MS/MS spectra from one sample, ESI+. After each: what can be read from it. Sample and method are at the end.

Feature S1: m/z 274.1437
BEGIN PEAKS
(116.0584 : 3)
(145.1019 : 3)
(173.0569 : 5)
(185.0592 : 4) C12H9O2+ loss of C4H11NO
(186.0763 : 3)
(213.0531 : 13)
(214.0569 : 6)
(227.0677 : 6)
(229.0430 : 4)
(229.0857 : 100) C14H13O3+ loss of C2H7N
(230.0574 : 5)
(230.0871 : 16)
(234.9420 : 3)
(238.0701 : 3)
(250.0596 : 3)
(253.1153 : 3)
(254.2444 : 3)
(257.0661 : 4)
(265.0461 : 5)
(266.0659 : 3)
(272.0875 : 4)
(272.1272 : 4)
END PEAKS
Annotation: Ion formula probably C16H20NO3+. A better scan would help confirm this. Estimated probability 0.82. Observed at 327 s.

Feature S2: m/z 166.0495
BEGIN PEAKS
(84.9610 : 2)
(90.0209 : 1)
(120.0418 : 1)
(121.0285 : 35) C7H5O2+ loss of CH3NO
(121.0744 : 1)
(122.0319 : 3)
(124.0879 : 1)
(125.9788 : 1)
(133.0284 : 1)
(138.0552 : 6) C7H8NO2+ loss of CO
(140.0659 : 1)
(143.9967 : 1)
(145.0352 : 2)
(148.0400 : 5) C8H6NO2+ loss of H2O
(149.0274 : 1)
(151.0402 : 1)
(162.0058 : 1)
(166.0499 : 100) C8H8NO3+ precursor
END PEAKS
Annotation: Ion C8H8NO3+, likely [M+H]+ of C8H7NO3; structure open. A better scan would help confirm this. Estimated probability 0.76. Observed at 328 s.
Structure candidates for C8H7NO3 [M+H]+, most likely first: 6,7-dihydro-5H-furo[2,3-c]azepine-4,8-dione, O=C1CCNC(=O)c2occc21 19% | 3-hydroxy-2,3-dihydro-1H-indole-5,6-dione, O=C1C=C2NCC(O)C2=CC1=O 10% | 7-hydroxy-6,7-dihydro-2H-cyclopenta[c]pyridine-1,5-dione, O=C1CC(O)c2c1cc[nH]c2=O 6% | none of these 65%

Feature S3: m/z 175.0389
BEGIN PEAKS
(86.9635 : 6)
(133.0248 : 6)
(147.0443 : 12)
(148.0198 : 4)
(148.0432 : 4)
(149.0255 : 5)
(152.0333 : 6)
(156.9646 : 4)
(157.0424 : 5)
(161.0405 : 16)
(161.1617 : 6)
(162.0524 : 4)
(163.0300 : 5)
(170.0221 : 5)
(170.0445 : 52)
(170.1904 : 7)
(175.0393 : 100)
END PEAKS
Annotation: Ion formula probably C10H7O3+. Observed at 331 s.

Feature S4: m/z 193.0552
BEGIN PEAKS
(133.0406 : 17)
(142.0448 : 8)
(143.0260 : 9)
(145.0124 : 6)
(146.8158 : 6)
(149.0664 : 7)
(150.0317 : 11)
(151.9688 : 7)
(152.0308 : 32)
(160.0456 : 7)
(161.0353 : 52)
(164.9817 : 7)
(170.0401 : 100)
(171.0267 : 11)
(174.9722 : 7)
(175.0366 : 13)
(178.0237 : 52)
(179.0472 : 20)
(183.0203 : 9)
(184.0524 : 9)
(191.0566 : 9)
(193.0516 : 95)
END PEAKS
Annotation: Likely calcium adduct ion: CaC6H17O2S+. Estimated probability 0.59. Observed at 333 s.

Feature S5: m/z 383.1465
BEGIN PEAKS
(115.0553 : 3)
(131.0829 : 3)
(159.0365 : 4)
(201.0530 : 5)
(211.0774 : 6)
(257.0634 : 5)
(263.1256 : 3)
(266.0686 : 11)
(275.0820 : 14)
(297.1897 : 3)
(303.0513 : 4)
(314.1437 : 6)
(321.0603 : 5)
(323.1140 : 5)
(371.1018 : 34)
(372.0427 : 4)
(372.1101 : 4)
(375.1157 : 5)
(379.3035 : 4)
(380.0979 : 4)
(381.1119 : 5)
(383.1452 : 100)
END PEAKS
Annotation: Ion formula probably C20H24NaO6+. A better scan would help confirm this. Observed at 333 s.

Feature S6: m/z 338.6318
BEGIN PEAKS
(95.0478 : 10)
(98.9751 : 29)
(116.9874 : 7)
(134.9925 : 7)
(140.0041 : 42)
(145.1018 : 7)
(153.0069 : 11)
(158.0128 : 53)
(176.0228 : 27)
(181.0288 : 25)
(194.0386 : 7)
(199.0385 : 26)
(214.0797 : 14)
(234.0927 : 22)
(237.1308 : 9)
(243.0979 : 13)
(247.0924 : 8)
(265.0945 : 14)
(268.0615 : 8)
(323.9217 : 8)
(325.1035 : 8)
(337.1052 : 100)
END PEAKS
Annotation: No annotation. Observed at 333 s.

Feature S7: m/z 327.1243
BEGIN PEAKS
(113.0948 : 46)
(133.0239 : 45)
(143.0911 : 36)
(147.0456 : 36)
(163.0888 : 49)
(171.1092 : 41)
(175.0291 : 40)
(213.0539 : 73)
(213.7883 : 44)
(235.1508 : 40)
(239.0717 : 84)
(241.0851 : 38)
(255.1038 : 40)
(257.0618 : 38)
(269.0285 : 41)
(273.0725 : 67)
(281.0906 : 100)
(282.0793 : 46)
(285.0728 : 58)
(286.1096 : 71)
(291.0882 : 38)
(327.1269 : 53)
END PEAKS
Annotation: Ion formula probably C19H19O5+. A better scan would help confirm this. Some main peaks are unassigned, so the spectrum may be mixed. Observed at 333 s.

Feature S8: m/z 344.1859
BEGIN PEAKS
(173.9818 : 6)
(176.0430 : 6)
(188.0718 : 36) C11H10NO2+ loss of C9H16O2
(195.0852 : 8)
(200.0655 : 8)
(200.1091 : 16)
(213.0059 : 6)
(214.0870 : 7) C13H12NO2+ loss of C7H14O2
(224.1092 : 13)
(241.0858 : 7) C15H13O3+ loss of C5H13NO
(242.1175 : 100) C15H16NO2+ loss of C5H10O2
(243.1188 : 27)
(252.8558 : 14)
(259.0944 : 13) C15H15O4+ loss of C5H11N
(260.1351 : 13)
(268.3336 : 10)
(283.0951 : 8)
(286.0709 : 7)
(286.1659 : 7)
(313.0964 : 8)
(342.1428 : 14)
(344.1860 : 84) C20H26NO4+ precursor
END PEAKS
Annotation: Ion formula probably C20H26NO4+. Estimated probability 0.81. Observed at 334 s.

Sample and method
Organism: Citrus sinensis
Instrument: maXis 4G
Preparation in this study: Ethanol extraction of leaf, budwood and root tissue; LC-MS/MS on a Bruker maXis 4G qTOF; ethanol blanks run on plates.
Genotype: rootstock Swingle
Extract: ethanol
Strain: Hamlin scion
Setting: orchard grove
Material: Roots
Health: Survivor
Disease rating: 1
Project: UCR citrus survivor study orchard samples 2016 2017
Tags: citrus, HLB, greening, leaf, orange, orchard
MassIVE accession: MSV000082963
